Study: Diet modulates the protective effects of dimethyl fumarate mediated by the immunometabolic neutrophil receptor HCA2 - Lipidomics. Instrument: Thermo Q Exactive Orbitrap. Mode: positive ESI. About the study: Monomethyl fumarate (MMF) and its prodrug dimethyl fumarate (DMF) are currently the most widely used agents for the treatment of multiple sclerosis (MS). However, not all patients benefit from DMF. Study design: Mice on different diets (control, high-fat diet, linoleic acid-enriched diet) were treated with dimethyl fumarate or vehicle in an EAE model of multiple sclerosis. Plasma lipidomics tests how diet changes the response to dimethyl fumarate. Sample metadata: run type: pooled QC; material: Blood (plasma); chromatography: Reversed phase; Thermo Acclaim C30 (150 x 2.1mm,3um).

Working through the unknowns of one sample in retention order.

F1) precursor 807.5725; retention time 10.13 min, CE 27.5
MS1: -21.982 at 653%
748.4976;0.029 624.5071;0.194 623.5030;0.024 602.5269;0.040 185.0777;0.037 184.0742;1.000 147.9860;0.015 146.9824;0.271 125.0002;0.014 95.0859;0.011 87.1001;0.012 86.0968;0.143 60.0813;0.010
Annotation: Tentative composition C44H82NNaO8P+. Class: Glycerophospholipids. What was isolated is the M+1 isotope of that ion. (p = 0.84)

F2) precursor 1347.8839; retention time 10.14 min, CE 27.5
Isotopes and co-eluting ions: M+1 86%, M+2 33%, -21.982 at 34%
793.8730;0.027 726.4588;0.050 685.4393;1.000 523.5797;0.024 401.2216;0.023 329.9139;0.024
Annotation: The ion is C84H126NaO8P2+. This ion alone may not settle the call. Some main peaks are unassigned, so the spectrum may be mixed.

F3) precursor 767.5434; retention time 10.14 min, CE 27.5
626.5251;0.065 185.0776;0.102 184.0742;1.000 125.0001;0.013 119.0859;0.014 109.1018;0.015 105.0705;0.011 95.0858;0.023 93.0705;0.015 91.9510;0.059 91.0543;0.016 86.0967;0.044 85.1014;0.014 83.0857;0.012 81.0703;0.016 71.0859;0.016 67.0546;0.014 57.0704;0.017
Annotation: The ion is C43H77NO8P+. What was isolated is the M+1 isotope of that ion. (p = 0.96) The spectrum may be mixed.

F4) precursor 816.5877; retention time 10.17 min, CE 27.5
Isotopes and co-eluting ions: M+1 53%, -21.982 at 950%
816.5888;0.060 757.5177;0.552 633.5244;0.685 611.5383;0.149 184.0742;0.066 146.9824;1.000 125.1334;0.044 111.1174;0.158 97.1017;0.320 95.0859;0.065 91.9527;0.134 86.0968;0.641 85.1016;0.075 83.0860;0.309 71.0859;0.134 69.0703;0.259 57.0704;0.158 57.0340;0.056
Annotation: Precursor loses C3H9N to 757.5177. By mass alone: 111.1174 C8H15+, 97.1017 C7H13+, 95.0859 C7H11+, 86.0968 C5H12N+, 85.1016 C6H13+, 83.0860 C6H11+, 71.0859 C5H11+, 69.0703 C5H9+, 57.0704 C4H9+, 57.0340 C3H5O+.

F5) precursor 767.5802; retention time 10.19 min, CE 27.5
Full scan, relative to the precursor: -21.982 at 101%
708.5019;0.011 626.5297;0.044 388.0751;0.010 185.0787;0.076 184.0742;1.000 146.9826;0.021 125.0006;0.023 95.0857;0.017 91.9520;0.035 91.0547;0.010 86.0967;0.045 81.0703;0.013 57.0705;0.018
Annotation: The ion is C44H81NO7P+. What was isolated is the M+1 isotope of that ion. (p = 0.96)

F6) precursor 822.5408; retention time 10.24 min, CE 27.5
185.0774;0.011 184.0742;1.000 162.9563;0.061 [C2H5KO4P+] 146.9824;0.011 125.0002;0.015 91.9488;0.013 86.0968;0.077 [C5H12N+]
Annotation: Likely the lipid PC 36:3 (C44H82NO8P, [M+K]+). This ion alone may not settle the call. (p = 0.84) The spectrum may be mixed.

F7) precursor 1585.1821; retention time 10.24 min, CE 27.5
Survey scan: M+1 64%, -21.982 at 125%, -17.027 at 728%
807.5790;0.078 806.5716;0.113 757.5117;0.038 748.5029;0.095 747.4979;0.149 735.4966;0.046 731.5076;0.068 649.5171;0.045 625.5107;0.041 624.5097;0.176 623.5037;0.429 612.5060;0.055 611.5063;0.106 601.5229;0.054 198.0893;0.082 185.0768;0.092 184.0742;1.000 [C5H15NO4P+] 146.9824;0.253
Annotation: Likely the lipid PC O-36:4;O (C44H82NO8P, [2M+NH4]+). This ion alone may not settle the call. (p = 0.78)

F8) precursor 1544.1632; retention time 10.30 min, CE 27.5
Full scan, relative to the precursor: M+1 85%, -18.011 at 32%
1463.6362;0.026 1248.6643;0.024 796.3005;0.023 529.9653;0.024 524.9609;0.030 377.1991;0.019 185.0774;0.052 184.0741;1.000 [C5H15NO4P+] 161.1458;0.013 146.9811;0.014 131.1609;0.012 125.0002;0.021 119.1133;0.010
Annotation: Tentative composition C86H165N2O16P2+.
